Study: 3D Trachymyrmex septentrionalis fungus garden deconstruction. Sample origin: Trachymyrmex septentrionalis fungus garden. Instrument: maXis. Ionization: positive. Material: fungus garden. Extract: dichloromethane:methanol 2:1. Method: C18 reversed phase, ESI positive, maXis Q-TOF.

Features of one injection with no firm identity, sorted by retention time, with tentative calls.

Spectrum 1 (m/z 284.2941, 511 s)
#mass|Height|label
95.0669|8|
96.0834|19|
97.1032|32|
98.0981|44|
105.0744|10|
109.0959|14|
111.1233|18|
112.1122|13|C7H14N+ (loss of C11H24O)
123.1105|12|
126.1395|8|
141.1488|12|
156.1037|8|
156.1779|8|
182.1902|13|C12H24N+ (loss of C6H14O)
183.2023|8|
185.0795|10|
238.2540|28|C16H32N+ (loss of C2H6O)
242.2495|10|C15H32NO+ (loss of C3H6)
252.2729|13|
266.2837|184|C18H36N+ (loss of H2O)
267.2859|55|
284.2941|999|precursor
Annotation: Likely formula C18H37NO ([M+H]+, ion C18H38NO+). This scan alone may not settle the call. (p = 0.84)

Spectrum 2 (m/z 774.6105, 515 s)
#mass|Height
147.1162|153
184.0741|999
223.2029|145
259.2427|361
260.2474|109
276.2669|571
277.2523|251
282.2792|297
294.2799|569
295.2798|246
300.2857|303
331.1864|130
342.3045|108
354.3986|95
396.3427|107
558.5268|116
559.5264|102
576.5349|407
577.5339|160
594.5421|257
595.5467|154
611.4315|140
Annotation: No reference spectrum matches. No confident formula.

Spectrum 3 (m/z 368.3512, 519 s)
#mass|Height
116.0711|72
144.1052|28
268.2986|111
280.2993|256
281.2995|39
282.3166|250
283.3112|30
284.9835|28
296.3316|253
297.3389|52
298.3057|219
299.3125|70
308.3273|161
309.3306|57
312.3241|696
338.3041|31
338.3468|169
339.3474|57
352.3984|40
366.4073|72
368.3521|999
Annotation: Tentative composition C23H46NO2+. This scan alone may not settle the call.

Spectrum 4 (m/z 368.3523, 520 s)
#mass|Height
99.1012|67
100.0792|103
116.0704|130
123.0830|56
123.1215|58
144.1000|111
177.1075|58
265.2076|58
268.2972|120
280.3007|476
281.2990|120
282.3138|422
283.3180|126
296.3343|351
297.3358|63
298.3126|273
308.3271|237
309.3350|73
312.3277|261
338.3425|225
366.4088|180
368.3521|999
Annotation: Tentative composition C23H46NO2+. This scan alone may not settle the call.

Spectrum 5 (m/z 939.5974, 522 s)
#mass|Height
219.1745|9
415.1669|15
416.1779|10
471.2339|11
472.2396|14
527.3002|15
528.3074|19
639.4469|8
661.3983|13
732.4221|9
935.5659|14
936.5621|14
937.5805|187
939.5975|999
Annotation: Tentative composition C56H84NaO10+. This ion alone may not settle the call.

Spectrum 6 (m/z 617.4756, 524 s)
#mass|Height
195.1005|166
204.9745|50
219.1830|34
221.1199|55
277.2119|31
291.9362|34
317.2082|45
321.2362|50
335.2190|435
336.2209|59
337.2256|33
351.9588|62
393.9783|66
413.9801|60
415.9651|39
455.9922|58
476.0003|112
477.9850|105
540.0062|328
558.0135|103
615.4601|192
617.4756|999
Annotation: Tentative composition C36H66NaO6+.

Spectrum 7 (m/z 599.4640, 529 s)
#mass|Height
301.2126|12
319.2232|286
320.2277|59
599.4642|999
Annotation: Tentative composition C36H64NaO5+. This ion alone may not settle the call.

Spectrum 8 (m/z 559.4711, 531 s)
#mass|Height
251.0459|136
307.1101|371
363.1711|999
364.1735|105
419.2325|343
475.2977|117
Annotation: Tentative composition C36H63O4+. This scan alone may not settle the call. Some main peaks are unassigned, so the spectrum may be mixed.

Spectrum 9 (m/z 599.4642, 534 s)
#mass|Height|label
195.0954|10|
301.2148|20|C18H30NaO2+
303.2315|11|
319.2239|251|C18H32NaO3+
320.2285|56|
597.4572|13|
599.4648|999|precursor
Annotation: Likely formula C36H64O5 ([M+Na]+, ion C36H64NaO5+). (p = 0.75)

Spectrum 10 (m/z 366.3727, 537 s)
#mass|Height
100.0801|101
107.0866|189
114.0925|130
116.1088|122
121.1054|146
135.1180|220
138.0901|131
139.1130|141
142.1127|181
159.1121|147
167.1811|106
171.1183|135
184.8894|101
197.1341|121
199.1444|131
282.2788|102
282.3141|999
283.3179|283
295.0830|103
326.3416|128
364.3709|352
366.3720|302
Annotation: Tentative composition C24H48NO+.

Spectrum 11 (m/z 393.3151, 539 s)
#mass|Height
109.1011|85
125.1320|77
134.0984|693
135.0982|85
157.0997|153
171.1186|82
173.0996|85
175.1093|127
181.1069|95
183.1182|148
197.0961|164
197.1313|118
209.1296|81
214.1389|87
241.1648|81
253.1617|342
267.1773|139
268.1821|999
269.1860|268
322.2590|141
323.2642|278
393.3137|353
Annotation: Tentative composition C28H41O+. Some main peaks are unassigned, so the spectrum may be mixed.

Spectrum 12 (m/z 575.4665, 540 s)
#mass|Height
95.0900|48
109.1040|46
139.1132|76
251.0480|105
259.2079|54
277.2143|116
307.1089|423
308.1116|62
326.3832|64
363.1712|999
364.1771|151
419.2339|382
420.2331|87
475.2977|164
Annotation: Tentative composition C36H63O5+. This scan alone may not settle the call. Some main peaks are unassigned, so the spectrum may be mixed.

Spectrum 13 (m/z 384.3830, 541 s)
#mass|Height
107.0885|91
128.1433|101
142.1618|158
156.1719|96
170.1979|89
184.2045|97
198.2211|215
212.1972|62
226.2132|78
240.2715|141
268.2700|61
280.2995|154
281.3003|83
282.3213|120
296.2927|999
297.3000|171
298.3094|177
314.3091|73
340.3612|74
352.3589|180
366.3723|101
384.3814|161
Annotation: Tentative composition C24H50NO2+. This scan alone may not settle the call.

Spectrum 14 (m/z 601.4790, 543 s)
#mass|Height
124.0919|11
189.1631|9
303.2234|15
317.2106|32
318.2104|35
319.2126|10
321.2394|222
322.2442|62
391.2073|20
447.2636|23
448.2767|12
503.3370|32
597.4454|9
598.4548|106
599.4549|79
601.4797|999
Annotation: Likely formula C36H66O5 ([M+Na]+, ion C36H66NaO5+).

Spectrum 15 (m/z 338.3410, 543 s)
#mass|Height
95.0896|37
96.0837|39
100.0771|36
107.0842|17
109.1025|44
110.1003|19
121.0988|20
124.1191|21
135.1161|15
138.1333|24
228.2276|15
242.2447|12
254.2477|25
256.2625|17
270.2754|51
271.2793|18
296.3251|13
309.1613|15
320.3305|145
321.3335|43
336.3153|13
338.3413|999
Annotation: The ion is C22H44NO+.

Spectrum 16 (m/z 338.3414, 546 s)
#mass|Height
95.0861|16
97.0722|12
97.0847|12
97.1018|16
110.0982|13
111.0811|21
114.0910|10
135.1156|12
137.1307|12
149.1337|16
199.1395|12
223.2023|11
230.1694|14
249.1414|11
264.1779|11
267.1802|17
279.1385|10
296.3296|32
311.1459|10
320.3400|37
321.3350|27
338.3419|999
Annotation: The ion is C22H44NO+. This scan alone may not settle the call.

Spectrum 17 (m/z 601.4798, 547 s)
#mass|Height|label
142.1238|9|
219.1746|7|C15H23O+
303.2299|11|C18H32NaO2+
319.2251|93|C18H32NaO3+
320.2300|19|
321.2395|172|C18H34NaO3+
322.2436|41|
598.4608|10|
599.4491|12|
601.4801|999|precursor
Annotation: Likely formula C36H66O5 ([M+Na]+, ion C36H66NaO5+). Likely class: Fatty Acyls. (p = 0.88).
Ranked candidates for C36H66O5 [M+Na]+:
  CCCCCCC(O)CC=CCCCCCCCC(=O)OC(=O)CCCCCCCC=CCC(O)CCCCCC (0.23)
  CCCCCCC(O)CC=CCCCCCCCC(=O)OC(CC=CCCCCCCCC(=O)O)CCCCCC (0.10)
  CCCCCCC(CC=CCCCCCCCC(=O)O)OC(CC=CCCCCCCCC(=O)O)CCCCCC (0.06)
  CCCCCC=CCC(CCCCCCCCC(=O)O)OC(CC=CCCCCC)CCCCCCCCC(=O)O (0.05)
  10-[(Z)-10-hydroxyoctadec-12-enoyl]oxyoctadec-12-enoic acid, CCCCCC=CCC(O)CCCCCCCCC(=O)OC(CC=CCCCCC)CCCCCCCCC(=O)O (0.05)
  other (0.51)

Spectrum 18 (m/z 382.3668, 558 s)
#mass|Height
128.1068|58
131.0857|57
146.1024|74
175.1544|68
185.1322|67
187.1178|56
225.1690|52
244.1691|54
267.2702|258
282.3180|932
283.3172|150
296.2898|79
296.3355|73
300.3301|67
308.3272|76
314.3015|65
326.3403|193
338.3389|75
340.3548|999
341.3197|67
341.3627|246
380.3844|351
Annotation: Tentative composition C24H48NO2+.

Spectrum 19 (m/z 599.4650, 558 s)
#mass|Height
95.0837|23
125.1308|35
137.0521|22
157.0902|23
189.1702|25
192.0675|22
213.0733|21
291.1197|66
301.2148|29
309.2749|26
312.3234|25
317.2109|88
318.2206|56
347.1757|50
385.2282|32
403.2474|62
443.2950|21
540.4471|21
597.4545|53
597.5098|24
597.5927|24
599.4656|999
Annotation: Tentative composition C36H64NaO5+. This scan alone may not settle the call.

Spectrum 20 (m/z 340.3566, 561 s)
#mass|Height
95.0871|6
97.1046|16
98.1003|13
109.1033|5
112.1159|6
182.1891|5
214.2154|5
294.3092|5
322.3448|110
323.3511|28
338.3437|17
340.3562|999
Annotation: The ion is C22H46NO+. This scan alone may not settle the call.

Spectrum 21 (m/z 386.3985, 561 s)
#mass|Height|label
282.3155|779|C19H40N+ (loss of C5H12O2)
283.3172|158|
284.3308|920|C19H42N+ (loss of C5H10O2)
285.3350|118|
300.3260|999|C19H42NO+ (loss of C5H10O)
301.3312|156|
368.3874|174|
369.3905|49|
Annotation: Likely formula C24H51NO2 ([M+H]+, ion C24H52NO2+). (p = 0.72)

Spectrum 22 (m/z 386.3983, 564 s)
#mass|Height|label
282.3159|695|C19H40N+ (loss of C5H12O2)
283.2839|52|
283.3193|114|
284.2854|52|
284.3312|920|C19H42N+ (loss of C5H10O2)
285.3336|219|
300.3262|999|C19H42NO+ (loss of C5H10O)
301.3268|274|
368.3860|314|
Annotation: Likely formula C24H51NO2 ([M+H]+, ion C24H52NO2+). (p = 0.71)
